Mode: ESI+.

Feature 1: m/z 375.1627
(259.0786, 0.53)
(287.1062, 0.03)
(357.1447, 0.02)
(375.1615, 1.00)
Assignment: Best ion formula, uncertain: C15H28NaO9+. This ion alone may not settle the call. Observed at 5.6 min.

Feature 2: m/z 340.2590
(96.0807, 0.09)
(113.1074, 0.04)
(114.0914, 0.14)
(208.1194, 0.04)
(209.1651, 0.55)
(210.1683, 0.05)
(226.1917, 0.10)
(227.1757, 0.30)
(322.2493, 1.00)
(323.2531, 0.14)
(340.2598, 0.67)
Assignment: Main product ions: 322.2493 C18H32N3O2+, 227.1757 C12H23N2O2+, 209.1651 C12H21N2O+, 114.0914 C6H12NO+. [M+H]+ of C18H33N3O3, probably O=C1CCCCCNC(=O)CCCCCNC(=O)CCCCCN1. Observed at 5.2 min.
Ranked candidates for C18H33N3O3 [M+H]+: O=C1CCCCCNC(=O)CCCCCNC(=O)CCCCCN1 75%; not listed 25%

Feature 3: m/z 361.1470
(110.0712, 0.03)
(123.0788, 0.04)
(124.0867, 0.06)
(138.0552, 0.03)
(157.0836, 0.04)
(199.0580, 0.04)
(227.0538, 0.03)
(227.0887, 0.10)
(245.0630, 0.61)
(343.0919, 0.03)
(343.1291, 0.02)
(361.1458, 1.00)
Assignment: Fragments: 245.0630 C8H14NaO7+, 227.0887 C9H16NaO5+. Likely formula C14H26O9 ([M+Na]+, ion C14H26NaO9+). Observed at 5.0 min.

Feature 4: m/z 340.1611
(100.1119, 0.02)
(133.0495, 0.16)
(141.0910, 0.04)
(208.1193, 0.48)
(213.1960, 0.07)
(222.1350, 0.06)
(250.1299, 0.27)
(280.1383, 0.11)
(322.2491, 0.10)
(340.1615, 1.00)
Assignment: Neutral losses: C5H8O4 to 208.1193. Fragments with one fitting formula: 141.0910 C8H13O2+, 133.0495 C5H9O4+. Observed at 5.5 min.

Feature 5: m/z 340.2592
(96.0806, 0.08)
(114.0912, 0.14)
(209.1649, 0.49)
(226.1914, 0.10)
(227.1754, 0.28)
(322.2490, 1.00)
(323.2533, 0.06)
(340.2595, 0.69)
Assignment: Main product ions: 322.2490 C18H32N3O2+, 209.1649 C12H21N2O+. [M+H]+ of C18H33N3O3, probably O=C1CCCCCNC(=O)CCCCCNC(=O)CCCCCN1. Observed at 5.1 min.
Ranked candidates for C18H33N3O3 [M+H]+: O=C1CCCCCNC(=O)CCCCCNC(=O)CCCCCN1 74%; not listed 26%

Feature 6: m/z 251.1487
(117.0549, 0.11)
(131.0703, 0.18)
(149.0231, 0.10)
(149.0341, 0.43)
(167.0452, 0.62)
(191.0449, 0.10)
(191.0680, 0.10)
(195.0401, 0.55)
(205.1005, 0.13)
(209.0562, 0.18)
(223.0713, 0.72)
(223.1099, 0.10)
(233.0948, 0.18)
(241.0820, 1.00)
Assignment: The ion is C11H23O6+. A better scan would help confirm this. Some main peaks are unassigned, so the spectrum may be mixed. Observed at 5.8 min.

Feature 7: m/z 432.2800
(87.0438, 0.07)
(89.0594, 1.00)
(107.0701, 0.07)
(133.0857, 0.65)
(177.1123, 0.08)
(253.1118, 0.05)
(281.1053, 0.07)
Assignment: Peaks explained: 177.1123 C8H17O4+, 133.0857 C6H13O3+, 89.0594 C4H9O2+. [M+NH4]+ of C18H38O10, probably Nonaethylene glycol, OCCOCCOCCOCCOCCOCCOCCOCCOCCO. Likely class: Organooxygen compounds. Observed at 5.6 min.
Ranked candidates for C18H38O10 [M+NH4]+: Nonaethylene glycol, OCCOCCOCCOCCOCCOCCOCCOCCOCCO 86%; not listed 14%

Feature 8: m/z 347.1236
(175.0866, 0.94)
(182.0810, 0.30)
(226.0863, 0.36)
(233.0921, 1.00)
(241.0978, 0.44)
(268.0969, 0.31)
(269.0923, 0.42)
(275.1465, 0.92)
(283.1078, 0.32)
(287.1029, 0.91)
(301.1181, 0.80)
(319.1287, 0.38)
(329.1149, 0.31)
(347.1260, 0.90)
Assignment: Peaks explained: 301.1181 C16H17N2O4+, 287.1029 C15H15N2O4+, 269.0923 C15H13N2O3+, 241.0978 C14H13N2O2+, 233.0921 C12H13N2O3+, 175.0866 C10H11N2O+. Likely formula C17H18N2O6 ([M+H]+, ion C17H19N2O6+). Observed at 5.8 min.

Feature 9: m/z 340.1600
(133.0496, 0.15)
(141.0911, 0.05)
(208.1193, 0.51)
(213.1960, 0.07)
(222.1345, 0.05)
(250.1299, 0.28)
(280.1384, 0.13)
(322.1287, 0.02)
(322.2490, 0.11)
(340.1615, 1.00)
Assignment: Neutral losses: C2H4O2 to 280.1384. Fragments with one fitting formula: 141.0911 C8H13O2+, 133.0496 C5H9O4+. Observed at 5.5 min.

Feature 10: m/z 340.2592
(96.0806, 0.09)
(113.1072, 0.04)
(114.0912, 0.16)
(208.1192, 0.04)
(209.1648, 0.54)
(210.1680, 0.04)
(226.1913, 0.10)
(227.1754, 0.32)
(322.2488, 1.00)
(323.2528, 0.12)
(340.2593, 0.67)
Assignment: Assigned ions: 322.2488 C18H32N3O2+, 209.1648 C12H21N2O+. [M+H]+ of C18H33N3O3, probably O=C1CCCCCNC(=O)CCCCCNC(=O)CCCCCN1. Observed at 5.2 min.
Ranked candidates for C18H33N3O3 [M+H]+: O=C1CCCCCNC(=O)CCCCCNC(=O)CCCCCN1 75%; not listed 25%

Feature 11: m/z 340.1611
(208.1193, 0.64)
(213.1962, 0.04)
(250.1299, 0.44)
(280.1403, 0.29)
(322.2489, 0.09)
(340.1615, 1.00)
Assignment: Neutral losses: C2H4O2 to 280.1403, C5H8O4 to 208.1193. Observed at 5.4 min.

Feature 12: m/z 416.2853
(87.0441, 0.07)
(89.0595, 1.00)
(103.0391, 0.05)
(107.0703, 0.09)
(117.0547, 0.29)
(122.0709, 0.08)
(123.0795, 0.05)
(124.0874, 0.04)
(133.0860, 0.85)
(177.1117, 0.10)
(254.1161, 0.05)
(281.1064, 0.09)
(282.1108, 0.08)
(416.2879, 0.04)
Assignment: Assigned ions: 133.0860 C6H13O3+, 89.0595 C4H9O2+. Likely formula C18H38O9 ([M+NH4]+, ion C18H42NO9+). Observed at 5.1 min.
Ranked candidates for C18H38O9 [M+NH4]+: 3,6,9,12,15,18,21,24-octaoxahexacosan-1-ol, CCOCCOCCOCCOCCOCCOCCOCCOCCO 22%; OCCOCCOCCOCCCCOCCOCCOCCOCCO 11%; not listed 67%

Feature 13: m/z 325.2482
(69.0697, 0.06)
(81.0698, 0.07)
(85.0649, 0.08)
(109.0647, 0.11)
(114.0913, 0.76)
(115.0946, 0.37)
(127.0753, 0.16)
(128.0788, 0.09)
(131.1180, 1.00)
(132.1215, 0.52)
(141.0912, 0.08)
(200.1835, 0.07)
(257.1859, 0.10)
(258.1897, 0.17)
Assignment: Peaks explained: 131.1180 C6H15N2O+, 114.0913 C6H12NO+. Likely formula C18H32N2O3 ([M+H]+, ion C18H33N2O3+). Observed at 5.3 min.

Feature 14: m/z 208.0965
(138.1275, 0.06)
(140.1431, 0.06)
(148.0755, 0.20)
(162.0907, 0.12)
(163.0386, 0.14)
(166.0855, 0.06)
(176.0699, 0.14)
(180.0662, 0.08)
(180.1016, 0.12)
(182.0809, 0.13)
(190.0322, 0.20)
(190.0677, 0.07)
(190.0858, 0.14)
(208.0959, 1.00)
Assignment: The ion is C11H14NO3+. Observed at 5.6 min.

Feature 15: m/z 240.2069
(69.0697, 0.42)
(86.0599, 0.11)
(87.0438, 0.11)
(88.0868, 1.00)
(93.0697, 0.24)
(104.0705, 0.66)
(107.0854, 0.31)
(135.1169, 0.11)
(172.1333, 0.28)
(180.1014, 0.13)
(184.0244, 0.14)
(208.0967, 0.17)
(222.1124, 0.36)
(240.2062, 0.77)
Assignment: Fragments with one fitting formula: 107.0854 C8H11+, 88.0868 C3H10N3+, 69.0697 C5H9+. Observed at 5.5 min.

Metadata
Source given for the study: environmental samples
MS platform: Q Exactive
Preparation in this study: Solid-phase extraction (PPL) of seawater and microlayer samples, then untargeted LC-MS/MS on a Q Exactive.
Extract: solid-phase extraction (PPL)
Material: total organic matter
Setting: seaspray mesocosm
Title: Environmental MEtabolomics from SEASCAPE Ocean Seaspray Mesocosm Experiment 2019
